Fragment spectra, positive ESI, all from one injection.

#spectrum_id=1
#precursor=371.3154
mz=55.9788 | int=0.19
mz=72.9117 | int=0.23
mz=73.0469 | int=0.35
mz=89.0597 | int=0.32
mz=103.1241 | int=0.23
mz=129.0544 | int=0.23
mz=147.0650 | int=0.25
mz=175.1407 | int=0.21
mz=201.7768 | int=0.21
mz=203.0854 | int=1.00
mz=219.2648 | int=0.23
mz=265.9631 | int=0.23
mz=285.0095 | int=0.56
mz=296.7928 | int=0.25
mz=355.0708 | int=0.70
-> Likely siloxane background ion. This scan alone may not settle the call. Estimated probability 0.93. The spectrum may be mixed. Eluted at 22.5 min. Collision energy 21.

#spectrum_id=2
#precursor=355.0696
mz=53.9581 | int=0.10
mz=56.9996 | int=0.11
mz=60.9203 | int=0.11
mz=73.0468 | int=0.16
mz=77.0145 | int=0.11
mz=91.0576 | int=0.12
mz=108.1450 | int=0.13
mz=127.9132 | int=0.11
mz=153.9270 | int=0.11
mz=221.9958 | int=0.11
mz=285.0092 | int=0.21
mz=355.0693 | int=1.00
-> Likely siloxane background ion. This scan alone may not settle the call. Estimated probability 0.93. Eluted at 22.4 min. Collision energy 21.

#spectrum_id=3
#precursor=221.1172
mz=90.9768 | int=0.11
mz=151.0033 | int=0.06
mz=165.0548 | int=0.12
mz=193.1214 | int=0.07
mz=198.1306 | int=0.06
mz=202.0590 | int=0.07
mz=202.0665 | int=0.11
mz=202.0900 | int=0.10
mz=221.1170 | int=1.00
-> Ion formula probably C13H17O3+. Eluted at 22.4 min. Collision energy 21.

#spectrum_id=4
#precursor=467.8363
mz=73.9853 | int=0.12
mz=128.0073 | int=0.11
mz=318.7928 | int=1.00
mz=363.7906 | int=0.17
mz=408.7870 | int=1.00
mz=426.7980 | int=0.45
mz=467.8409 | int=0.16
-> Likely inorganic or metal-containing ion. Estimated probability 0.80. Eluted at 22.5 min. Collision energy 21.

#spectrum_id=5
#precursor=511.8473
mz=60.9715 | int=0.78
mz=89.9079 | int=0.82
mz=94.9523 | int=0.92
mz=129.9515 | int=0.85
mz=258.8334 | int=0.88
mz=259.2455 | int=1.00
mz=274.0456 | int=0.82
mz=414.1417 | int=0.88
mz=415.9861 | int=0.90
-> Likely inorganic or metal-containing ion. Estimated probability 0.65. The spectrum may be mixed. Eluted at 22.5 min. Collision energy 21.

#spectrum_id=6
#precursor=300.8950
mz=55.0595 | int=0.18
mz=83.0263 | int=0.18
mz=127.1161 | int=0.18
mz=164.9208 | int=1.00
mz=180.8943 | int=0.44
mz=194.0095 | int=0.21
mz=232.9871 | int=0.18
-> Likely inorganic or metal-containing ion. Estimated probability 0.80. Eluted at 22.5 min. Collision energy 21.

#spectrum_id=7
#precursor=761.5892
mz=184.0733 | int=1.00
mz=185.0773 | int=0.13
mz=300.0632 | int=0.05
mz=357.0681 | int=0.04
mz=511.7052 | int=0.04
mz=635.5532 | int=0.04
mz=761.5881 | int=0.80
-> Lipid PC 34:1 (C42H82NO8P, [M+H]+); chains and positions are not fixed. The selected precursor is its M+1 isotope peak. Estimated probability 0.90. The spectrum may be mixed. Eluted at 22.4 min. Collision energy 21.

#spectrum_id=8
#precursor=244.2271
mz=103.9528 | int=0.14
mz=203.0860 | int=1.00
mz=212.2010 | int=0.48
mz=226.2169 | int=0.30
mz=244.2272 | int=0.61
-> Ion formula probably C14H30NO2+. Eluted at 22.5 min. Collision energy 21.

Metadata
Organism or sample type: Homo sapiens; human cytomegalovirus
Acquired on: Thermo Orbitrap Exploris 240
Study design: Human foreskin fibroblasts infected with HCMV were treated with the viral DNA synthesis inhibitor phosphonoacetic acid or water vehicle. The study tests whether late viral gene expression is required for the increase in phosphatidylcholine lipids seen in infection.
Preparation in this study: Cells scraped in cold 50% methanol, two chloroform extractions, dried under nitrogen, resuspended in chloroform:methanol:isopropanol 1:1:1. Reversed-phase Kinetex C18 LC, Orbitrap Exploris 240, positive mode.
Sample metadata: method: positive mode, reversed phase C18; strain: primary human foreskin fibroblasts (HFF); time: 72 hours post infection; material: cultured primary fibroblast cells; treatment: HCMV infection with vehicle (water)
Study: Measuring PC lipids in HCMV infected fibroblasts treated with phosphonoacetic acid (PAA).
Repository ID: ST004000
